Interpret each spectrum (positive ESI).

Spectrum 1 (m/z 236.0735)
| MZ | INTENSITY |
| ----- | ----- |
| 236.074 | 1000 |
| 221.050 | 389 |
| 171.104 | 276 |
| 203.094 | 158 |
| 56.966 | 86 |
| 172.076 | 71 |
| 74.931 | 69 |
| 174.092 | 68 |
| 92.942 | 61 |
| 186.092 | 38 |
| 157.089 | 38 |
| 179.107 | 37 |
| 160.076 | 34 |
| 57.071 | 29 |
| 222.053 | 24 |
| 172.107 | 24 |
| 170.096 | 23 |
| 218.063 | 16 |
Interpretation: [M+H]+ of C12H13NO2S; best candidate, uncertain: 5-(dimethylamino)naphthalene-1-sulfinic acid, CN(C)c1cccc2c(S(=O)O)cccc12. Class: Naphthalenes. Estimated probability 0.52. Retention time: 2.8 min.
Chance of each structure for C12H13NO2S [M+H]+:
- 5-(dimethylamino)naphthalene-1-sulfinic acid, CN(C)c1cccc2c(S(=O)O)cccc12: 0.52
- none of these: 0.48
Peak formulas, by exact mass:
- 236.074 = C12H14NO2S+ (precursor)
- 218.063 = C12H12NOS+ (H2O lost)
- 186.092 = C12H12NO+ (H2OS lost)
- 172.076 = C11H10NO+ (CH4OS lost)
- 170.096 = C12H12N+ (H2O2S lost)
- 160.076 = C10H10NO+ (C2H4OS lost)
- 57.071 = C4H9+

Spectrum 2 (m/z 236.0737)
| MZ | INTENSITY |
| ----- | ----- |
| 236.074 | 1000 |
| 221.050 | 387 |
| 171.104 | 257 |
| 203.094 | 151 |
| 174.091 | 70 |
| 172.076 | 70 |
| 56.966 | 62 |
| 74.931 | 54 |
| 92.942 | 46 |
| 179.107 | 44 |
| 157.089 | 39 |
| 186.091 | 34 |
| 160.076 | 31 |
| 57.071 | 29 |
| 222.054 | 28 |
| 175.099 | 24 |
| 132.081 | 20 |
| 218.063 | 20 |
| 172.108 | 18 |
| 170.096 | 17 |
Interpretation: [M+H]+ of C12H13NO2S; best candidate, uncertain: 5-(dimethylamino)naphthalene-1-sulfinic acid, CN(C)c1cccc2c(S(=O)O)cccc12. Class: Naphthalenes. Estimated probability 0.53. Retention time: 2.6 min.
Chance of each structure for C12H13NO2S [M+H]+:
- 5-(dimethylamino)naphthalene-1-sulfinic acid, CN(C)c1cccc2c(S(=O)O)cccc12: 0.53
- none of these: 0.47
Peak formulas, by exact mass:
- 236.074 = C12H14NO2S+ (precursor)
- 218.063 = C12H12NOS+ (H2O lost)
- 186.091 = C12H12NO+ (H2OS lost)
- 172.076 = C11H10NO+ (CH4OS lost)
- 170.096 = C12H12N+ (H2O2S lost)
- 160.076 = C10H10NO+ (C2H4OS lost)
- 132.081 = C9H10N+
- 57.071 = C4H9+

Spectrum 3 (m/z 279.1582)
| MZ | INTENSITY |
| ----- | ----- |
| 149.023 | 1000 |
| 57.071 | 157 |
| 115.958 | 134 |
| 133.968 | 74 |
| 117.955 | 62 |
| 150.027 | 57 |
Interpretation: C16H23O4+; most likely C16H22O4 as [M+H]+. No structure assigned. Estimated probability 0.76. Retention time: 2.7 min.
Chance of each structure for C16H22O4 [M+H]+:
- Diisobutyl phthalate, CC(C)COC(=O)c1ccccc1C(=O)OCC(C)C: 0.09
- Octyl hydrogen phthalate, CCCCCCCCOC(=O)c1ccccc1C(=O)O: 0.08
- Dibutyl phthalate, CCCCOC(=O)c1ccccc1C(=O)OCCCC: 0.07
- none of these: 0.76
Peak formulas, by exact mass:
- 149.023 = C8H5O3+
- 57.071 = C4H9+

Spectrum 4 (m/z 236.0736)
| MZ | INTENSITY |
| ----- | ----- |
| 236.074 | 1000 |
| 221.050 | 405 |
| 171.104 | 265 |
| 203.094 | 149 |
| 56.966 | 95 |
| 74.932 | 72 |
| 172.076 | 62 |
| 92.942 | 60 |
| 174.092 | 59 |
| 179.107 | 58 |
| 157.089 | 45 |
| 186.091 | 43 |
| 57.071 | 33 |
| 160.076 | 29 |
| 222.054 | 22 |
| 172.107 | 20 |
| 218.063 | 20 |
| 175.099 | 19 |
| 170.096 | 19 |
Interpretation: [M+H]+ of C12H13NO2S; best candidate, uncertain: 5-(dimethylamino)naphthalene-1-sulfinic acid, CN(C)c1cccc2c(S(=O)O)cccc12. Class: Naphthalenes. Estimated probability 0.52. Retention time: 2.7 min.
Chance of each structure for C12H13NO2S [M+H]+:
- 5-(dimethylamino)naphthalene-1-sulfinic acid, CN(C)c1cccc2c(S(=O)O)cccc12: 0.52
- none of these: 0.48
Peak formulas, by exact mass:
- 236.074 = C12H14NO2S+ (precursor)
- 218.063 = C12H12NOS+ (H2O lost)
- 186.091 = C12H12NO+ (H2OS lost)
- 172.076 = C11H10NO+ (CH4OS lost)
- 170.096 = C12H12N+ (H2O2S lost)
- 160.076 = C10H10NO+ (C2H4OS lost)
- 57.071 = C4H9+

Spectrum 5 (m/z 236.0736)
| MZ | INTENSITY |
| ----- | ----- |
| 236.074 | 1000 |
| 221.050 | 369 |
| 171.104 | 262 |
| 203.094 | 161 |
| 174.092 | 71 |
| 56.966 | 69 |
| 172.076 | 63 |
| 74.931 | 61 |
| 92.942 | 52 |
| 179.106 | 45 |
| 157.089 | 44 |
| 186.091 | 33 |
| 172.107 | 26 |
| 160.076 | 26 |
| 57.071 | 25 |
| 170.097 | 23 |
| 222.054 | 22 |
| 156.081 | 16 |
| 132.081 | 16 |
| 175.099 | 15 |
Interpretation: [M+H]+ of C12H13NO2S; best candidate, uncertain: 5-(dimethylamino)naphthalene-1-sulfinic acid, CN(C)c1cccc2c(S(=O)O)cccc12. Class: Naphthalenes. Estimated probability 0.53. Retention time: 2.7 min.
Chance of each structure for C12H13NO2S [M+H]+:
- 5-(dimethylamino)naphthalene-1-sulfinic acid, CN(C)c1cccc2c(S(=O)O)cccc12: 0.53
- none of these: 0.47
Peak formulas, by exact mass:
- 236.074 = C12H14NO2S+ (precursor)
- 186.091 = C12H12NO+ (H2OS lost)
- 172.076 = C11H10NO+ (CH4OS lost)
- 170.097 = C12H12N+ (H2O2S lost)
- 160.076 = C10H10NO+ (C2H4OS lost)
- 156.081 = C11H10N+ (CH4O2S lost)
- 132.081 = C9H10N+
- 57.071 = C4H9+

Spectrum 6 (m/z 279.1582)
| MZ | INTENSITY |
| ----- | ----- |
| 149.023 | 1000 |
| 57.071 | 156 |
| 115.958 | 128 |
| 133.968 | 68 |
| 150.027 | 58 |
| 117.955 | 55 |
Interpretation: C16H23O4+; most likely C16H22O4 as [M+H]+. No structure assigned. Class: Benzene and substituted derivatives. This scan alone may not settle the call. Estimated probability 0.71. Retention time: 2.8 min.
Chance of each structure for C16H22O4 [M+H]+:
- Diisobutyl phthalate, CC(C)COC(=O)c1ccccc1C(=O)OCC(C)C: 0.08
- Octyl hydrogen phthalate, CCCCCCCCOC(=O)c1ccccc1C(=O)O: 0.07
- Dibutyl phthalate, CCCCOC(=O)c1ccccc1C(=O)OCCCC: 0.06
- none of these: 0.79
Peak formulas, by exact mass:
- 149.023 = C8H5O3+
- 57.071 = C4H9+

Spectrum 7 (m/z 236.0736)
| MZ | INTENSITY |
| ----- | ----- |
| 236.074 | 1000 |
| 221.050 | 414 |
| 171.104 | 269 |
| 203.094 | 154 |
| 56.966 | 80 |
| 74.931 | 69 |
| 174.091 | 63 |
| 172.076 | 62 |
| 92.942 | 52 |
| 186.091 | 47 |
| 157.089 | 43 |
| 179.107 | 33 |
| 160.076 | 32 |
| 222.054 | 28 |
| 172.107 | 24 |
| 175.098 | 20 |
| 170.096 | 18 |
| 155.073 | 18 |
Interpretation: [M+H]+ of C12H13NO2S; best candidate, uncertain: 5-(dimethylamino)naphthalene-1-sulfinic acid, CN(C)c1cccc2c(S(=O)O)cccc12. Class: Naphthalenes. Estimated probability 0.52. Retention time: 2.7 min.
Chance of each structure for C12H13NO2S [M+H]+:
- 5-(dimethylamino)naphthalene-1-sulfinic acid, CN(C)c1cccc2c(S(=O)O)cccc12: 0.52
- none of these: 0.48
Peak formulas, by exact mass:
- 236.074 = C12H14NO2S+ (precursor)
- 186.091 = C12H12NO+ (H2OS lost)
- 172.076 = C11H10NO+ (CH4OS lost)
- 170.096 = C12H12N+ (H2O2S lost)
- 160.076 = C10H10NO+ (C2H4OS lost)

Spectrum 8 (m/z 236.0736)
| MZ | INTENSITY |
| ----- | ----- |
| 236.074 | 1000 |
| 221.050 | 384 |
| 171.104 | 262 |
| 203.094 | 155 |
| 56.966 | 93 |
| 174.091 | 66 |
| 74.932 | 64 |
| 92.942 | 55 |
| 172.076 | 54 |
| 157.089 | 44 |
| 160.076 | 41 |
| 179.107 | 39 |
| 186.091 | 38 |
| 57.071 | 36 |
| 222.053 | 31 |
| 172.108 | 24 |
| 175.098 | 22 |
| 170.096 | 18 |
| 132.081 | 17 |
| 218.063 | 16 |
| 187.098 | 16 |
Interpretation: [M+H]+ of C12H13NO2S; best candidate, uncertain: 5-(dimethylamino)naphthalene-1-sulfinic acid, CN(C)c1cccc2c(S(=O)O)cccc12. Estimated probability 0.52. Retention time: 2.7 min.
Chance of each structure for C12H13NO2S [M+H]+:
- 5-(dimethylamino)naphthalene-1-sulfinic acid, CN(C)c1cccc2c(S(=O)O)cccc12: 0.52
- none of these: 0.48
Peak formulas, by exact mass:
- 236.074 = C12H14NO2S+ (precursor)
- 218.063 = C12H12NOS+ (H2O lost)
- 186.091 = C12H12NO+ (H2OS lost)
- 172.076 = C11H10NO+ (CH4OS lost)
- 170.096 = C12H12N+ (H2O2S lost)
- 160.076 = C10H10NO+ (C2H4OS lost)
- 132.081 = C9H10N+
- 57.071 = C4H9+

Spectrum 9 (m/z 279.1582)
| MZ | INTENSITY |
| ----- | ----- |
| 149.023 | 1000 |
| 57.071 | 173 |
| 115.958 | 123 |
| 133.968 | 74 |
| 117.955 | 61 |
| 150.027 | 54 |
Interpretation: C16H23O4+; most likely C16H22O4 as [M+H]+. No structure assigned. Class: Benzene and substituted derivatives. Estimated probability 0.81. Retention time: 2.7 min.
Chance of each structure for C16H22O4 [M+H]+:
- Diisobutyl phthalate, CC(C)COC(=O)c1ccccc1C(=O)OCC(C)C: 0.17
- Dibutyl phthalate, CCCCOC(=O)c1ccccc1C(=O)OCCCC: 0.10
- Octyl hydrogen phthalate, CCCCCCCCOC(=O)c1ccccc1C(=O)O: 0.09
- none of these: 0.64
Peak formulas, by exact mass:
- 149.023 = C8H5O3+
- 57.071 = C4H9+

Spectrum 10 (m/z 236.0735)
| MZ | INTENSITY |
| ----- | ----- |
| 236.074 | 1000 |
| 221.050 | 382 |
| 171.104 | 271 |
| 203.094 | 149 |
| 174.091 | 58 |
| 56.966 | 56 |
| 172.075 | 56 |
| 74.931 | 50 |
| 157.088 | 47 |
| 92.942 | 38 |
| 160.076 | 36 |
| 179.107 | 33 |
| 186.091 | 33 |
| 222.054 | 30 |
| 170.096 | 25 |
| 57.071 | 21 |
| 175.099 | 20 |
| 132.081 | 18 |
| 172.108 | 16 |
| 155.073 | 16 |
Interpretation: [M+H]+ of C12H13NO2S; best candidate, uncertain: 5-(dimethylamino)naphthalene-1-sulfinic acid, CN(C)c1cccc2c(S(=O)O)cccc12. Class: Naphthalenes. Estimated probability 0.53. Retention time: 2.7 min.
Chance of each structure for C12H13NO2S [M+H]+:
- 5-(dimethylamino)naphthalene-1-sulfinic acid, CN(C)c1cccc2c(S(=O)O)cccc12: 0.53
- none of these: 0.47
Peak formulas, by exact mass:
- 236.074 = C12H14NO2S+ (precursor)
- 186.091 = C12H12NO+ (H2OS lost)
- 172.075 = C11H10NO+ (CH4OS lost)
- 170.096 = C12H12N+ (H2O2S lost)
- 160.076 = C10H10NO+ (C2H4OS lost)
- 132.081 = C9H10N+
- 57.071 = C4H9+

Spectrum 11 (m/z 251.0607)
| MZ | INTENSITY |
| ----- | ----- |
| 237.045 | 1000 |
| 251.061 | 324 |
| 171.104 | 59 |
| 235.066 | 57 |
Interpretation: Ion formula probably C10H11N4O2S+. Estimated probability 0.56. Retention time: 2.7 min.
Peak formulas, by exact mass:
- 251.061 = C10H11N4O2S+ (precursor)
- 237.045 = C9H9N4O2S+ (CH2 lost)

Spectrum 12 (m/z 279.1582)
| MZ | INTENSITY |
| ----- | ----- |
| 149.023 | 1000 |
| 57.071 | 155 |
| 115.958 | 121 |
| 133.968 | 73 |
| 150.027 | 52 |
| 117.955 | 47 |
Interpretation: C16H23O4+; most likely C16H22O4 as [M+H]+. No structure assigned. Class: Benzene and substituted derivatives. Estimated probability 0.82. Retention time: 2.7 min.
Chance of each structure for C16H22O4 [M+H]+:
- Diisobutyl phthalate, CC(C)COC(=O)c1ccccc1C(=O)OCC(C)C: 0.17
- Dibutyl phthalate, CCCCOC(=O)c1ccccc1C(=O)OCCCC: 0.11
- Octyl hydrogen phthalate, CCCCCCCCOC(=O)c1ccccc1C(=O)O: 0.10
- CCCC(CCC)COC(=O)c1ccccc1C(=O)O (in silico): 0.03
- none of these: 0.59
Peak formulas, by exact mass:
- 149.023 = C8H5O3+
- 57.071 = C4H9+

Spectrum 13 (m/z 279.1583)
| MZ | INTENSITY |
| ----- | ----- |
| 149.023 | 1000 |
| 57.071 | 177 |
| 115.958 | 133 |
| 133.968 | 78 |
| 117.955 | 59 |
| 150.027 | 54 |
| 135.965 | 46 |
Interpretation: C16H23O4+; most likely C16H22O4 as [M+H]+. No structure assigned. Class: Benzene and substituted derivatives. Estimated probability 0.83. Retention time: 2.7 min.
Chance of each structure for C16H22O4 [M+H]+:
- Diisobutyl phthalate, CC(C)COC(=O)c1ccccc1C(=O)OCC(C)C: 0.12
- Octyl hydrogen phthalate, CCCCCCCCOC(=O)c1ccccc1C(=O)O: 0.09
- Dibutyl phthalate, CCCCOC(=O)c1ccccc1C(=O)OCCCC: 0.08
- MEHP, CCCCC(CC)COC(=O)c1ccccc1C(=O)O: 0.05
- none of these: 0.66
Peak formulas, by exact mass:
- 149.023 = C8H5O3+
- 57.071 = C4H9+

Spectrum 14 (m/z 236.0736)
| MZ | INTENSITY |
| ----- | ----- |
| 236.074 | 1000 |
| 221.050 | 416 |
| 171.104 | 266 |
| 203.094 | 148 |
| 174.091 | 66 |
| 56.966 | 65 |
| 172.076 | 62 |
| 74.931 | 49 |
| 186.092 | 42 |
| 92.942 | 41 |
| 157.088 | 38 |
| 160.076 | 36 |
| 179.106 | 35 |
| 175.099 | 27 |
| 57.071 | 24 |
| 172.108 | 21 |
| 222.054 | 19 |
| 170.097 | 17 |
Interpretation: [M+H]+ of C12H13NO2S; best candidate, uncertain: 5-(dimethylamino)naphthalene-1-sulfinic acid, CN(C)c1cccc2c(S(=O)O)cccc12. Estimated probability 0.53. Retention time: 2.6 min.
Chance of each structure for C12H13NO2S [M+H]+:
- 5-(dimethylamino)naphthalene-1-sulfinic acid, CN(C)c1cccc2c(S(=O)O)cccc12: 0.53
- none of these: 0.47
Peak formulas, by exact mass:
- 236.074 = C12H14NO2S+ (precursor)
- 186.092 = C12H12NO+ (H2OS lost)
- 172.076 = C11H10NO+ (CH4OS lost)
- 170.097 = C12H12N+ (H2O2S lost)
- 160.076 = C10H10NO+ (C2H4OS lost)
- 57.071 = C4H9+

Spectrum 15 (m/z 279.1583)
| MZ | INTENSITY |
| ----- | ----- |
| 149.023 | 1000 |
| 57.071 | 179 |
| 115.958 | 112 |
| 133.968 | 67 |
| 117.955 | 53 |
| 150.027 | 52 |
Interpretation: C16H23O4+; most likely C16H22O4 as [M+H]+. No structure assigned. Class: Benzene and substituted derivatives. This scan alone may not settle the call. Estimated probability 0.75. Retention time: 2.7 min.
Chance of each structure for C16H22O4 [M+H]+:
- Diisobutyl phthalate, CC(C)COC(=O)c1ccccc1C(=O)OCC(C)C: 0.16
- Dibutyl phthalate, CCCCOC(=O)c1ccccc1C(=O)OCCCC: 0.09
- Octyl hydrogen phthalate, CCCCCCCCOC(=O)c1ccccc1C(=O)O: 0.08
- none of these: 0.67
Peak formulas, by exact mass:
- 149.023 = C8H5O3+
- 57.071 = C4H9+

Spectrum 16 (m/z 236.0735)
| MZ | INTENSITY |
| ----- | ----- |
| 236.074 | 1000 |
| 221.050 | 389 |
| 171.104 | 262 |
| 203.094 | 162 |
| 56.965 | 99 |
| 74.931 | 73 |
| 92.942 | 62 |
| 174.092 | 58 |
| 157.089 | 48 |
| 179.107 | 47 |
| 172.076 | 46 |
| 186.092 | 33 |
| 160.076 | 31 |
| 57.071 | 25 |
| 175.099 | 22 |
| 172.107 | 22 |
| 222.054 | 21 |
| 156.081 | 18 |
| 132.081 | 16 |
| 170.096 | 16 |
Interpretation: [M+H]+ of C12H13NO2S; best candidate, uncertain: 5-(dimethylamino)naphthalene-1-sulfinic acid, CN(C)c1cccc2c(S(=O)O)cccc12. Class: Naphthalenes. Estimated probability 0.52. Retention time: 2.7 min.
Chance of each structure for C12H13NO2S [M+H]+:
- 5-(dimethylamino)naphthalene-1-sulfinic acid, CN(C)c1cccc2c(S(=O)O)cccc12: 0.52
- none of these: 0.48
Peak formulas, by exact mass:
- 236.074 = C12H14NO2S+ (precursor)
- 186.092 = C12H12NO+ (H2OS lost)
- 172.076 = C11H10NO+ (CH4OS lost)
- 170.096 = C12H12N+ (H2O2S lost)
- 160.076 = C10H10NO+ (C2H4OS lost)
- 156.081 = C11H10N+ (CH4O2S lost)
- 132.081 = C9H10N+
- 57.071 = C4H9+

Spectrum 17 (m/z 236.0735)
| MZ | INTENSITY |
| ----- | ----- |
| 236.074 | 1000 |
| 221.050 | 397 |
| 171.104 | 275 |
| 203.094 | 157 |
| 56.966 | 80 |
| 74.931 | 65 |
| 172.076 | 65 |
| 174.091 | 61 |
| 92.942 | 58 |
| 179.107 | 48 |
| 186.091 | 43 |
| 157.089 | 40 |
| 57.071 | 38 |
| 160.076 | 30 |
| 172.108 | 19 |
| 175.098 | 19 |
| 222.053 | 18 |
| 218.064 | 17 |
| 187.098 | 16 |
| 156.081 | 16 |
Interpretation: [M+H]+ of C12H13NO2S; best candidate, uncertain: 5-(dimethylamino)naphthalene-1-sulfinic acid, CN(C)c1cccc2c(S(=O)O)cccc12. Class: Naphthalenes. Estimated probability 0.52. Retention time: 2.7 min.
Chance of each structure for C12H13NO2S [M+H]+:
- 5-(dimethylamino)naphthalene-1-sulfinic acid, CN(C)c1cccc2c(S(=O)O)cccc12: 0.52
- none of these: 0.48
Peak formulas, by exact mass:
- 236.074 = C12H14NO2S+ (precursor)
- 218.064 = C12H12NOS+ (H2O lost)
- 186.091 = C12H12NO+ (H2OS lost)
- 172.076 = C11H10NO+ (CH4OS lost)
- 160.076 = C10H10NO+ (C2H4OS lost)
- 156.081 = C11H10N+ (CH4O2S lost)
- 57.071 = C4H9+

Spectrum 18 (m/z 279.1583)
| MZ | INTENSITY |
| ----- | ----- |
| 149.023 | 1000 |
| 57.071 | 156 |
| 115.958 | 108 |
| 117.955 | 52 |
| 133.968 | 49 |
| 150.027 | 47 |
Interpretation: C16H23O4+; most likely C16H22O4 as [M+H]+. No structure assigned. Class: Benzene and substituted derivatives. This scan alone may not settle the call. Estimated probability 0.84. Retention time: 2.6 min.
Chance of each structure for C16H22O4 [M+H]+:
- Dibutyl phthalate, CCCCOC(=O)c1ccccc1C(=O)OCCCC: 0.27
- Diisobutyl phthalate, CC(C)COC(=O)c1ccccc1C(=O)OCC(C)C: 0.10
- Octyl hydrogen phthalate, CCCCCCCCOC(=O)c1ccccc1C(=O)O: 0.03
- none of these: 0.60
Peak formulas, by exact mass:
- 149.023 = C8H5O3+
- 57.071 = C4H9+

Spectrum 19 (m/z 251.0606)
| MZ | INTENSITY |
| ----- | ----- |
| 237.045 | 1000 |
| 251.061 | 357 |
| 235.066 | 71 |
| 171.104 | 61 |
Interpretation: Ion formula probably C10H11N4O2S+. Estimated probability 0.56. Retention time: 2.8 min.
Peak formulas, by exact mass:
- 251.061 = C10H11N4O2S+ (precursor)
- 237.045 = C9H9N4O2S+ (CH2 lost)

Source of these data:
Source given for the study: environmental samples
Sample: method: carbonyl derivatization
Dataset: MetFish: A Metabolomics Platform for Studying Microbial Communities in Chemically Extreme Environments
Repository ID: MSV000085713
